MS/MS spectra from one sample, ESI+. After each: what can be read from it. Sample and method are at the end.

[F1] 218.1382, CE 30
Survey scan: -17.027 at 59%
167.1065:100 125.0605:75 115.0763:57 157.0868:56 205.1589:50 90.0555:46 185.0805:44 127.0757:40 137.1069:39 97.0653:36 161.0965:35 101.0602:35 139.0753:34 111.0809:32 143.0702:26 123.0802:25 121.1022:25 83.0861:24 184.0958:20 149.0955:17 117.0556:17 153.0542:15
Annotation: Mass differences fit C3H9NO2 to 127.0757. Assigned ions: 157.0868 C8H13O3+, 125.0605 C7H9O2+, 115.0763 C6H11O2+. Ion formula C10H20NO4+; adduct and structure open. Confidence 0.97. Retention time: 6.3 min.

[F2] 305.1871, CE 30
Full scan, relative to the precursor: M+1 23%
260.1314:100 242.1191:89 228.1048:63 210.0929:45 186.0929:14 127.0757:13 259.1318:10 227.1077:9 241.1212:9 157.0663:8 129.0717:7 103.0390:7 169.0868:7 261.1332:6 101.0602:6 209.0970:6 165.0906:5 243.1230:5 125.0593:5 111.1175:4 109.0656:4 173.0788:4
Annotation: Mass differences fit C2H7N to 260.1314. Fragments with one fitting formula: 169.0868 C9H13O3+, 127.0757 C7H11O2+, 103.0390 C4H7O3+, 101.0602 C5H9O2+. Formula: undetermined. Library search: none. Retention time: 6.4 min.

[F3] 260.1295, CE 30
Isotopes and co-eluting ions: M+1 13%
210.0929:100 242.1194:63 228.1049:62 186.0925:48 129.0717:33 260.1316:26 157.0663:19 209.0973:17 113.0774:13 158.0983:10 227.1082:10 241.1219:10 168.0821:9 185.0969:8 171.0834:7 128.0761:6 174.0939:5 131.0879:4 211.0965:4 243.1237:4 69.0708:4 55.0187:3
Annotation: Likely calcium adduct ion: CaC11H24O4+. Confidence 0.52. Retention time: 6.4 min.

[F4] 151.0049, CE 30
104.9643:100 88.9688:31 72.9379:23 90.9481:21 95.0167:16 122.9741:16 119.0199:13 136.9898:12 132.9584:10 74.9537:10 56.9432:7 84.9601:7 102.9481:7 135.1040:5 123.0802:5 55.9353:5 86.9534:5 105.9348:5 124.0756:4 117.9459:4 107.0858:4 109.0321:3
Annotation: Reads as inorganic or metal-containing ion. Confidence 0.80. Retention time: 6.3 min.

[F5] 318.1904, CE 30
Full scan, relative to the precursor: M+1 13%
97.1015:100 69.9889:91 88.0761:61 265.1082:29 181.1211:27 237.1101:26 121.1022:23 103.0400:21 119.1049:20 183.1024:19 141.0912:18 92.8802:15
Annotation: Ion formula probably C15H28NO6+. A better scan would help confirm this. Confidence 0.74. Retention time: 6.4 min.

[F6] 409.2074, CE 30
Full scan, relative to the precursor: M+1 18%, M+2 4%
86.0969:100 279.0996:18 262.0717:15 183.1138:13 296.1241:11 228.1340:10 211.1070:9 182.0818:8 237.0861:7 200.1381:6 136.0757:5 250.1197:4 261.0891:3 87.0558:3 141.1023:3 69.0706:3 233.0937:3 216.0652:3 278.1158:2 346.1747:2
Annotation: Assigned ions: 262.0717 C13H12NO5+, 86.0969 C5H12N+. [M+H]+ of C19H28N4O6; a weak lead is Ile-Asn-Tyr, CCC(C)C(N)C(=O)NC(CC(N)=O)C(=O)NC(Cc1ccc(O)cc1)C(=O)O or something close to it. Class: Polypeptides. Confidence 0.53. Retention time: 6.4 min.
Ranked candidates for C19H28N4O6 [M+H]+: Ile-Asn-Tyr, CCC(C)C(N)C(=O)NC(CC(N)=O)C(=O)NC(Cc1ccc(O)cc1)C(=O)O, p=17% | Leu-Asn-Tyr, CC(C)CC(N)C(=O)NC(CC(N)=O)C(=O)NC(Cc1ccc(O)cc1)C(=O)O, p=14% | other, p=69%

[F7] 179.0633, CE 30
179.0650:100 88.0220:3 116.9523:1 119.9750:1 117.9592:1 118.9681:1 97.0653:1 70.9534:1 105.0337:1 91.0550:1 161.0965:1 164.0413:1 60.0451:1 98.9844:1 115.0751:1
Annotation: Reads as inorganic or metal-containing ion. A better scan would help confirm this. Confidence 0.78. Retention time: 6.4 min.

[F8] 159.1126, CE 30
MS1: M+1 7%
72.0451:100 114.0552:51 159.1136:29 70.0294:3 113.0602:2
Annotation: Mass differences fit C2H7N to 114.0552. Assigned ions: 114.0552 C5H8NO2+, 72.0451 C3H6NO+. Tentatively N,N-dimethylmorpholine-4-carboxamide, CN(C)C(=O)N1CCOCC1 (C7H14N2O2, [M+H]+). Class: Oxazinanes. Confidence 0.63. Retention time: 6.4 min.
Ranked candidates for C7H14N2O2 [M+H]+: N,N-dimethylmorpholine-4-carboxamide, CN(C)C(=O)N1CCOCC1, p=63% | other, p=37%

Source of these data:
Source: Homo sapiens
Acquired on: Agilent 6545 QTOF
Extract: 80% methanol
Strain: MDA-MB-231
Material: breast cancer cells
Genotype: control (empty vector)
Sample: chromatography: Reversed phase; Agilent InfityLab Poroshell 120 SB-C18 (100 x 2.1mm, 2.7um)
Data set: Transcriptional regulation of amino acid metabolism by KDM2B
